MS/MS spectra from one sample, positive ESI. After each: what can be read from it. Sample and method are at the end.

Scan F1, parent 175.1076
INTENSE	72.0808 [C4H10N+]
MODERATE	55.0545 [C4H7+],98.9838
FAINT	57.0575,64.9864,154.8761,175.1079 [C7H15N2O3+ (precursor)]
Tentatively val-gly, CC(C)C(N)C(=O)NCC(=O)O or a related isomer (C7H14N2O3, [M+H]+). Class: Carboxylic acids and derivatives. It comes off at 480 s. CE 57.
Structure candidates for C7H14N2O3 [M+H]+, most likely first: val-gly, CC(C)C(N)C(=O)NCC(=O)O, p=0.62 | Gly-Val, CC(C)C(NC(=O)CN)C(=O)O, p=0.04 | none of these, p=0.34

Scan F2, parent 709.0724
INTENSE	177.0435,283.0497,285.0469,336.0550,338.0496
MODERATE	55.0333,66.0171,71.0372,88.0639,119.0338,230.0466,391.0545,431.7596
Fragments with one fitting formula: 119.0338 C4H7O4+. Candidate ion formulas, none certain: C29H27O17P2+ (77% of fragment height). It comes off at 414 s. CE 57.

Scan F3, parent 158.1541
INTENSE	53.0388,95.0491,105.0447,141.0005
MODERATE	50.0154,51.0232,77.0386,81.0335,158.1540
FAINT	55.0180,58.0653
No confident match or formula. The spectrum may be mixed. It comes off at 311 s. CE 57.

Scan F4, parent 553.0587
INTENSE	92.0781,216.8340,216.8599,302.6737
Likely inorganic or metal-containing ion. It comes off at 404 s. CE 57.

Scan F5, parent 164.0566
INTENSE	164.0566 [C6H6N5O+ (precursor)]
MODERATE	92.0242 [C4H2N3+ (C2H4N2O lost)],104.9039,137.0463 [C5H5N4O+ (HCN lost)]
Likely formula C6H5N5O ([M+H]+, ion C6H6N5O+). It comes off at 318 s. CE 57.
Structure candidates for C6H5N5O [M+H]+, most likely first: Pterin, Nc1nc(O)c2nccnc2n1, p=0.44 | 4-amino-3H-pteridin-2-one, Nc1[nH]c(=O)nc2nccnc12, p=0.06 | 2-Amino-6-oxy-pteridin, Nc1ncc2[nH]c(=O)cnc2n1, p=0.06 | none of these, p=0.44

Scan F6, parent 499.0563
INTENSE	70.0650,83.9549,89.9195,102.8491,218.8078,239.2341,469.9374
Likely inorganic or metal-containing ion. It comes off at 401 s. CE 57.

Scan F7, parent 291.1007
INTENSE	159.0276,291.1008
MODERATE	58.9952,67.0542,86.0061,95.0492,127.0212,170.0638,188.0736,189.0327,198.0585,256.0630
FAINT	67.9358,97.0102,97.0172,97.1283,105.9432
Fragments with one fitting formula: 95.0492 C6H7O+, 67.0542 C5H7+. The spectrum may be mixed. It comes off at 388 s. CE 57.

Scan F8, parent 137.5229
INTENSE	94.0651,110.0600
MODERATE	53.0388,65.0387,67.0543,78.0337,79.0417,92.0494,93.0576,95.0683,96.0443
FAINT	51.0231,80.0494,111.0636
No annotation. The spectrum may be mixed. It comes off at 370 s. CE 57.

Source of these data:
Sample origin: Homo sapiens; Rickettsia parkeri
Mass spectrometer: Thermo Q Exactive HF hybrid Orbitrap
Study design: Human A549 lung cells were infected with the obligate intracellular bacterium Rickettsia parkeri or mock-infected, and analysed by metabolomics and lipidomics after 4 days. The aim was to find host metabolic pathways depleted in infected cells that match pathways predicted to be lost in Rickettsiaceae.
This injection: treatment: Rickettsia parkeri infection; strain: A549; time: 4 days; material: A549 cells; genotype: Rickettsia parkeri & human
Dataset: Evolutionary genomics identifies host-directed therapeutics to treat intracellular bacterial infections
